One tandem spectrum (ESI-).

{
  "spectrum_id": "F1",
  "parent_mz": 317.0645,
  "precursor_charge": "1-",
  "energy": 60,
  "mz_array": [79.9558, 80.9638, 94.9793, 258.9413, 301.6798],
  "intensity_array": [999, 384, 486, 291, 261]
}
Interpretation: Likely inorganic or metal-containing ion. Estimated probability 0.65. Observed at 1.4 min.

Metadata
Mass spectrometer: Thermo Q Exactive Orbitrap
Run type: pooled QC
Sample: material: Feces; chromatography: Reversed phase; ACQUITY UPLC HSS T3 (100 x 2.1mm, 1.8um); duration: 2 weeks
Data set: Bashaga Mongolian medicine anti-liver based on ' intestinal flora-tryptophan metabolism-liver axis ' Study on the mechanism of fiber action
